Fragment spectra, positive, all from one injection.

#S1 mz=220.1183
220.118 100 C9H18NO5+ precursor
90.054 51 C3H8NO2+
122.056 35
202.111 25
132.101 12 C6H14NO2+ (loss of C3H4O3)
173.128 8
184.096 8 C9H14NO3+ (loss of 2 H2O)
142.087 8 C7H12NO2+ (loss of C2H6O3)
86.094 5
174.117 5
175.083 4
95.050 4 C6H7O+
124.074 3
140.146 3
103.076 3 C5H11O2+
177.012 3
91.058 3
213.966 3
Result: [M+H]+ of C9H17NO5, probably pantothenic acid, CC(C)(CO)C(O)C(=O)NCCC(=O)O. This scan alone may not settle the call. Confidence 0.84. Retention 34 s.
Ranked candidates for C9H17NO5 [M+H]+: 84% pantothenic acid, CC(C)(CO)C(O)C(=O)NCCC(=O)O | 16% other

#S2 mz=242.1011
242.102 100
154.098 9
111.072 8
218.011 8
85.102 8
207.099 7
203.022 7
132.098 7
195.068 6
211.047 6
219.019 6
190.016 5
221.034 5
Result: The ion is C9H17NNaO5+. Another ion of the same compound would help confirm this. Retention 36 s.

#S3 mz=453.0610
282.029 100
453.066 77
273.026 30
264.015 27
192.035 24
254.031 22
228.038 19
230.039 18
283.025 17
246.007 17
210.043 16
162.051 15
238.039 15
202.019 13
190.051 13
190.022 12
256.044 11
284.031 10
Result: Formula candidates: C18H17N2O10S+ (100% of fragment height). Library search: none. Retention 92 s.

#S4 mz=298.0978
136.062 100 C5H6N5+
298.095 19 C11H16N5O3S+ precursor
137.064 11
95.086 10 C7H11+
236.128 10
136.037 10
279.233 9
178.028 8 C4H8N3O3S+
198.974 6
185.023 6
224.100 6
257.243 6
185.056 6
265.996 5
218.926 5
279.032 5
149.047 5
173.099 5
Result: Tentatively 5'-methylthioadenosine, CSCC1OC(n2cnc3c(N)ncnc32)C(O)C1O (C11H15N5O3S, [M+H]+). Confidence 0.56. Retention 60 s.
Ranked candidates for C11H15N5O3S [M+H]+: 56% 5'-methylthioadenosine, CSCC1OC(n2cnc3c(N)ncnc32)C(O)C1O | 44% other

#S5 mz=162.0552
162.055 100 C9H8NO2+ precursor
144.045 14 C9H6NO+ (loss of H2O)
134.060 12 C8H8NO+ (loss of CO)
116.051 5
139.029 3
142.024 3
92.050 2 C6H6N+ (loss of C3H2O2)
144.014 2
106.061 2
91.055 2 C7H7+ (loss of C2HNO2)
145.049 2
132.977 2
144.080 2
150.118 2
95.047 1
105.017 1
Result: Likely formula C9H7NO2 ([M+H]+, ion C9H8NO2+). This scan alone may not settle the call. Confidence 0.78. Retention 90 s.
Ranked candidates for C9H7NO2 [M+H]+: 8% 2H-oxepino[4,5-c]pyridin-1-one, O=c1[nH]ccc2c1C=COC=C2 | 6% 2,8-Quinolinediol, O=c1ccc2cccc(O)c2[nH]1 | 4% 2,6-dihydroisoquinoline-1,5-dione, O=C1CC=Cc2c1cc[nH]c2=O | 82% other

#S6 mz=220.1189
220.119 100 C9H18NO5+ precursor
90.054 33 C3H8NO2+
184.095 16
202.109 15 C9H16NO4+ (loss of H2O)
173.127 15
132.102 10 C6H14NO2+ (loss of C3H4O3)
122.054 8
87.078 5
160.100 4
175.085 4
116.033 4 C4H6NO3+
132.044 4 C8H6NO+ (loss of CH12O4)
86.097 4 C5H12N+
91.056 4
124.076 3 C7H10NO+ (loss of C2H8O4)
140.142 3
218.080 3
98.024 2 C4H4NO2+
Result: Tentatively pantothenic acid, CC(C)(CO)C(O)C(=O)NCCC(=O)O (C9H17NO5, [M+H]+). Confidence 0.56. Retention 35 s.
Ranked candidates for C9H17NO5 [M+H]+: 56% pantothenic acid, CC(C)(CO)C(O)C(=O)NCCC(=O)O | 44% other

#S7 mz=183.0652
165.055 100 C9H9O3+ (loss of H2O)
159.968 61
137.059 30 C8H9O2+ (loss of CH2O2)
141.959 21
113.965 20
131.974 16
177.981 12
97.967 8
123.046 8
165.030 6
118.040 5
123.030 4
124.048 4
136.054 4
138.063 4
115.982 3
149.989 3
118.929 3
Result: Likely formula C9H10O4 ([M+H]+, ion C9H11O4+). This scan alone may not settle the call. Confidence 0.92. Retention 69 s.
Ranked candidates for C9H10O4 [M+H]+: 30% 3,5-Dihydroxyphenylpropionoic acid, O=C(O)CCc1cc(O)cc(O)c1 | 5% Dihydrocaffeic acid, O=C(O)CCc1ccc(O)c(O)c1 | 65% other

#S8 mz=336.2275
336.230 100 C18H30N3O3+ precursor
206.118 44 C12H16NO2+
207.124 10
319.204 4 C18H27N2O3+ (loss of NH3)
121.020 3
207.096 3
282.991 3
290.082 3
243.994 3
318.117 3
131.121 3
213.036 3
313.944 2
194.240 2
221.124 2
317.199 2
269.032 2
281.151 2
Result: Likely formula C18H29N3O3 ([M+H]+, ion C18H30N3O3+). This scan alone may not settle the call. Confidence 0.92. Retention 84 s.
Ranked candidates for C18H29N3O3 [M+H]+: 20% CC(=O)NCCCCNCCCNC(=O)CCc1ccc(O)cc1 (in silico) | 80% other

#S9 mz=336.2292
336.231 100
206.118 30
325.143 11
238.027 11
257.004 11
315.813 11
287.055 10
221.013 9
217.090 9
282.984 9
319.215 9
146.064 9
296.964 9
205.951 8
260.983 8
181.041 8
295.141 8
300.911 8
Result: The ion is C18H30N3O3+. This scan alone may not settle the call. Retention 81 s.

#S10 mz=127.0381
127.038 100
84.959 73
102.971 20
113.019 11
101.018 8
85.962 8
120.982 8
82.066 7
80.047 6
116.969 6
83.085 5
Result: Likely inorganic or metal-containing ion. Confidence 0.80. Retention 41 s.

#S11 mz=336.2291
336.230 100 C18H30N3O3+ precursor
206.117 50 C12H16NO2+
261.051 7
185.976 6
207.129 6
219.020 6
291.929 6
224.072 5
232.076 5
291.084 5
149.064 5
188.152 4
196.004 4
211.109 4 C10H15N2O3+
318.218 4 C18H28N3O2+ (loss of H2O)
84.079 4
232.769 4
334.115 4
Result: Likely formula C18H29N3O3 ([M+H]+, ion C18H30N3O3+). Class: Phenols. This scan alone may not settle the call. Confidence 0.91. Retention 82 s.
Ranked candidates for C18H29N3O3 [M+H]+: 20% CC(=O)NCCCCNCCCNC(=O)CCc1ccc(O)cc1 (in silico) | 80% other

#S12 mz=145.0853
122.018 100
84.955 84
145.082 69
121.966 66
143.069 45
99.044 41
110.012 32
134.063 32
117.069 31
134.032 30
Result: Best ion formula, uncertain: C7H13O3+. This scan alone may not settle the call. Retention 73 s.

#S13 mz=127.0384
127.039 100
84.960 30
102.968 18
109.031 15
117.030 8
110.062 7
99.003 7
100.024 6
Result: Best ion formula, uncertain: C6H7O3+. This scan alone may not settle the call. Retention 37 s.

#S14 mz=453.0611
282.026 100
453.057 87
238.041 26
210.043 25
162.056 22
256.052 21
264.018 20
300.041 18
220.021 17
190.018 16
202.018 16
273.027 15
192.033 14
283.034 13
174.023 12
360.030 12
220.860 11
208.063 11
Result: Formula candidates: C18H17N2O10S+ (88% of fragment height). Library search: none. Retention 91 s.

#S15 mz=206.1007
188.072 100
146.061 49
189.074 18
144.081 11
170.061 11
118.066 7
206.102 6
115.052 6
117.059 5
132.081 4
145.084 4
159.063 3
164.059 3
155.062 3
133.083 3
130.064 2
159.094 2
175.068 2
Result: Low-mass fragments fit 144.081 C10H10N+, 118.066 C8H8N+. No confident formula. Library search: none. Retention 56 s.

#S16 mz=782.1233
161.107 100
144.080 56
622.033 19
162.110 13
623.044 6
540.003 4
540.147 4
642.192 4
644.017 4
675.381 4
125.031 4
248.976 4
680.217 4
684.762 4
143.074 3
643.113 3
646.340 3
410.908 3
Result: Low-mass fragments fit 161.107 C10H13N2+, 144.080 C10H10N+. No confident formula. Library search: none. Retention 80 s.

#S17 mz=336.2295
336.229 100 C18H30N3O3+ precursor
206.119 51 C12H16NO2+
207.124 11
171.154 4
149.062 4
319.198 3
315.180 3
317.992 2
109.864 2
114.090 2
278.890 2
318.147 2
107.051 2
181.021 2
208.948 2
226.816 2
267.931 2
249.147 2
Result: Likely formula C18H29N3O3 ([M+H]+, ion C18H30N3O3+). This scan alone may not settle the call. Confidence 0.73. Retention 86 s.

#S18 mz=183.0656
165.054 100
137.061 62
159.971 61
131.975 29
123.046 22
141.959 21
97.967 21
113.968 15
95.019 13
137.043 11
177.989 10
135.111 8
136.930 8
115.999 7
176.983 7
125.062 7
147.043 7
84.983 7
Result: The ion is C9H11O4+. This scan alone may not settle the call. Some main peaks are unassigned, so the spectrum may be mixed. Retention 67 s.

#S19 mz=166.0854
120.080 100 C8H10N+ (loss of CH2O2)
166.087 33 C9H12NO2+ precursor
84.958 16
121.084 8
149.061 5 C9H9O2+ (loss of NH3)
131.048 4
119.929 3
120.979 3
124.080 3
84.080 3
124.965 3
102.968 2
Result: The ion is C9H12NO2+. Confidence 0.92. Retention 34 s.
Ranked candidates: 30% Cinnamic acid, O=C(O)C=Cc1ccccc1 as [M+NH4]+ | 8% Phenylalanine, NC(Cc1ccccc1)C(=O)O as [M+H]+ | 62% other

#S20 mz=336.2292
336.230 100 C18H30N3O3+ precursor
206.118 47 C12H16NO2+
207.118 15 C16H15+
100.073 6
114.088 4
173.807 3
255.072 3
277.172 3
149.061 3 C9H9O2+
158.978 3
219.011 3
188.107 3 C12H14NO+
221.067 3
169.030 3
247.105 2
319.231 2
205.129 2
319.198 2
Result: Likely formula C18H29N3O3 ([M+H]+, ion C18H30N3O3+). Class: Phenols. This scan alone may not settle the call. Confidence 0.92. Retention 85 s.
Ranked candidates for C18H29N3O3 [M+H]+: 20% CC(=O)NCCCCNCCCNC(=O)CCc1ccc(O)cc1 (in silico) | 80% other

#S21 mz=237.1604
237.160 100 C13H21N2O2+ precursor
220.135 35 C13H18NO2+ (loss of NH3)
120.081 10 C8H10N+
107.051 10
149.060 6 C9H9O2+ (loss of C4H12N2)
221.138 4
210.044 2
150.062 2
220.178 2
221.026 2
173.032 2
220.037 2
175.044 2
219.893 1
223.012 1
115.089 1
201.087 1
84.075 1
Result: Best ion formula, uncertain: C13H21N2O2+. Confidence 0.88. Retention 39 s.
Ranked candidates for C13H20N2O2 [M+H]+: 14% N-(4-aminobutyl)-3-(4-hydroxyphenyl)propanimidic acid, NCCCCNC(=O)CCc1ccc(O)cc1 | 86% other

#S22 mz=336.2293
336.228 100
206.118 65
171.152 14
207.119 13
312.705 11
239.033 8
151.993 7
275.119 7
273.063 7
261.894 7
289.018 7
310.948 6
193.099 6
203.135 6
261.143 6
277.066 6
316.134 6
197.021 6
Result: The ion is C18H30N3O3+. This scan alone may not settle the call. Retention 81 s.

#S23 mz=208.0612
162.054 100 C9H8NO2+ (loss of CH2O2)
190.050 27 C10H8NO3+ (loss of H2O)
208.061 15 C10H10NO4+ precursor
163.059 11
134.061 8 C8H8NO+ (loss of C2H2O3)
143.998 5
201.993 4
162.010 4
148.043 4
187.072 3
188.991 3
133.059 3
139.991 2
164.064 2
184.966 2
125.984 2
146.958 2
203.057 2
Result: Likely formula C10H9NO4 ([M+H]+, ion C10H10NO4+). This scan alone may not settle the call. Confidence 0.89. Retention 89 s.
Ranked candidates for C10H9NO4 [M+H]+: 14% 2-(6-hydroxy-2-oxo-1,3-dihydroindol-3-yl)acetic acid, O=C(O)CC1C(=O)Nc2cc(O)ccc21 | 5% 2-(5-hydroxy-2-oxo-1,3-dihydroindol-3-yl)acetic acid, O=C(O)CC1C(=O)Nc2ccc(O)cc21 (in silico) | 81% other

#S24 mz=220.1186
220.118 100 C9H18NO5+ precursor
122.057 46
90.053 26
202.108 24 C9H16NO4+ (loss of H2O)
184.095 15
124.076 9 C7H10NO+ (loss of C2H8O4)
175.085 7
142.086 6 C7H12NO2+ (loss of C2H6O3)
203.112 6
116.031 5
140.144 5
173.131 4
87.079 4 C5H11O+
140.067 4
130.067 4
113.060 4 C6H9O2+
132.046 4
123.059 3
Result: Tentatively pantothenic acid, CC(C)(CO)C(O)C(=O)NCCC(=O)O (C9H17NO5, [M+H]+). This scan alone may not settle the call. Confidence 0.52. Retention 34 s.
Ranked candidates for C9H17NO5 [M+H]+: 52% pantothenic acid, CC(C)(CO)C(O)C(=O)NCCC(=O)O | 48% other

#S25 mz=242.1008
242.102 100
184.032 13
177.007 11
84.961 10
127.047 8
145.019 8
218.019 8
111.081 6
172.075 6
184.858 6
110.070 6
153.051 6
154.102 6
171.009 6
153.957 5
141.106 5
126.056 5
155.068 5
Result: The ion is C9H17NNaO5+. Another ion of the same compound would help confirm this. Retention 33 s.

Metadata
Species: Homo sapiens
Instrument: impact
Extract: ethanol-water (9:1)
Clinical group: healthy
Material: feces
Method: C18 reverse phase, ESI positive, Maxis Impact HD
Time: day 6
Study: Malawi Legume Study
Keywords: Stool, metabolomics
